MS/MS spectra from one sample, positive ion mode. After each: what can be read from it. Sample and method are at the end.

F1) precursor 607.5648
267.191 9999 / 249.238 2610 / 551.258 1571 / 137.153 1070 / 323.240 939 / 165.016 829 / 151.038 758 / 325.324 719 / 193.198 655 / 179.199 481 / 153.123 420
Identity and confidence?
Composition C39H75O4+; not identified further. A better scan would help confirm this. Much of the strong signal is not assigned to this ion. Retention time: 1499 s.

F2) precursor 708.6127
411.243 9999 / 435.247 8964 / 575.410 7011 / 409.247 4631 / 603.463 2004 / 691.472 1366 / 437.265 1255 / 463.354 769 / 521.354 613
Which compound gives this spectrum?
Composition C43H82NO6+; not identified further. A better scan would help confirm this. Much of the strong signal is not assigned to this ion. Retention time: 1482 s.

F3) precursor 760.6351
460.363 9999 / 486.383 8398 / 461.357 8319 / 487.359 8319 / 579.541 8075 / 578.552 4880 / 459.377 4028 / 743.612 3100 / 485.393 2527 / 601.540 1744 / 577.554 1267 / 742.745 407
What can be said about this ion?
Best ion formula, uncertain: C47H84NO6+. What was isolated is the M+2 isotope of that ion. Retention time: 1502 s.

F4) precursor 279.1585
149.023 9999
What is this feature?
C16H23O4+; most likely C16H22O4 as [M+H]+. No structure assigned. Retention time: 1478 s.
Possible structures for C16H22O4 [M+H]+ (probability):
Dibutyl phthalate, CCCCOC(=O)c1ccccc1C(=O)OCCCC 0.27
Diisobutyl phthalate, CC(C)COC(=O)c1ccccc1C(=O)OCC(C)C 0.06
Octyl hydrogen phthalate, CCCCCCCCOC(=O)c1ccccc1C(=O)O 0.05
not listed 0.62
Peak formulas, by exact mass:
m/z 149.023 C8H5O3+ (loss of C8H18O)

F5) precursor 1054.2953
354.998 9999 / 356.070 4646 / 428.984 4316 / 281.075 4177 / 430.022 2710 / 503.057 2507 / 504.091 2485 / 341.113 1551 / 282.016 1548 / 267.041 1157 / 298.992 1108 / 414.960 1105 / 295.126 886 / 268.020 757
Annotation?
Likely siloxane background ion. A better scan would help confirm this. Retention time: 1504 s.

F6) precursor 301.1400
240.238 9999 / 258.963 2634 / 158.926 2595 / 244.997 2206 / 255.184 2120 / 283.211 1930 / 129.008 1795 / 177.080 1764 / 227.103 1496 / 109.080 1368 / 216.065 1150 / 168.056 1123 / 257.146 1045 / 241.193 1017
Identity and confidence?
Best ion formula, uncertain: C16H22NaO4+. A better scan would help confirm this. Much of the strong signal is not assigned to this ion. Retention time: 1482 s.

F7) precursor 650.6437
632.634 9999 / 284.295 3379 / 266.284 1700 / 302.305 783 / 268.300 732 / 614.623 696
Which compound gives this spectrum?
A weak lead: Cer 42:1;O2, C42H83NO3, [M+H]+. Retention time: 1481 s.
Peak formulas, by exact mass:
m/z 632.634 C42H82NO2+ (loss of H2O)
m/z 614.623 C42H80NO+ (loss of 2 H2O)
m/z 302.305 C18H40NO2+
m/z 284.295 C18H38NO+
m/z 268.300 C18H38N+
m/z 266.284 C18H36N+

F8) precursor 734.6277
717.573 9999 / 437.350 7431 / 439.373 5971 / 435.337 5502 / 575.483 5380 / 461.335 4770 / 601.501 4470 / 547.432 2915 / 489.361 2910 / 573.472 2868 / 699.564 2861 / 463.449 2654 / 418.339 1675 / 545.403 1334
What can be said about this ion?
Composition C45H84NO6+; not identified further. A better scan would help confirm this. Much of the strong signal is not assigned to this ion. Retention time: 1490 s.

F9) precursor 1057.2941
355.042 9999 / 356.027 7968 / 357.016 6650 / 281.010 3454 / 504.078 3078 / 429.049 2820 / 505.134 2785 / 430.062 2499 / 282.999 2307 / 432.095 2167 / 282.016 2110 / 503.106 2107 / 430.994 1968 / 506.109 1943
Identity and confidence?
Likely siloxane background ion. A better scan would help confirm this. Retention time: 1505 s.

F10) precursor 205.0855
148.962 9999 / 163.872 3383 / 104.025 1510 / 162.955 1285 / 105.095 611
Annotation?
Best ion formula, uncertain: C12H13O3+. A better scan would help confirm this. Much of the strong signal is not assigned to this ion. Retention time: 1489 s.

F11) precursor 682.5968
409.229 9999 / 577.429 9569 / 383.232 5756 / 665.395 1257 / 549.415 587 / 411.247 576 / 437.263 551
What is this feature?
Composition C41H80NO6+; not identified further. A better scan would help confirm this. Much of the strong signal is not assigned to this ion. Retention time: 1478 s.

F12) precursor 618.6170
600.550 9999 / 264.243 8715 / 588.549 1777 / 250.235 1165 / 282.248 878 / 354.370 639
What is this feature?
Composition C41H80NO2+; not identified further. A better scan would help confirm this. Much of the strong signal is not assigned to this ion. Retention time: 1491 s.

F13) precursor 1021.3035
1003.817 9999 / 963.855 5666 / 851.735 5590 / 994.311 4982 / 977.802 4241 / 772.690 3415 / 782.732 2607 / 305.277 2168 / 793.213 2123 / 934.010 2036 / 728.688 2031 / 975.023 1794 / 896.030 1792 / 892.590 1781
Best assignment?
Best ion formula, uncertain: C47H54N2NaO22+. Another ion of the same compound would help confirm this. Much of the strong signal is not assigned to this ion. Retention time: 1479 s.

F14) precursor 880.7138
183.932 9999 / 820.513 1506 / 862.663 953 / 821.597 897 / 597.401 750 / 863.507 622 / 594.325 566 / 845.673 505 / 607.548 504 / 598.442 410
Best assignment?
Best ion formula, uncertain: C52H99NO7P+. Retention time: 1489 s.

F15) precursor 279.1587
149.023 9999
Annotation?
C16H23O4+; most likely C16H22O4 as [M+H]+. No structure assigned. Class: Benzene and substituted derivatives. Retention time: 1508 s.
Possible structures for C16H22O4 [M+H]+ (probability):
Dibutyl phthalate, CCCCOC(=O)c1ccccc1C(=O)OCCCC 0.27
Diisobutyl phthalate, CC(C)COC(=O)c1ccccc1C(=O)OCC(C)C 0.09
Octyl hydrogen phthalate, CCCCCCCCOC(=O)c1ccccc1C(=O)O 0.07
not listed 0.57
Peak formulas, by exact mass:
m/z 149.023 C8H5O3+ (loss of C8H18O)

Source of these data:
Sample origin: Homo sapiens
Acquired on: LTQ Velos ETD
This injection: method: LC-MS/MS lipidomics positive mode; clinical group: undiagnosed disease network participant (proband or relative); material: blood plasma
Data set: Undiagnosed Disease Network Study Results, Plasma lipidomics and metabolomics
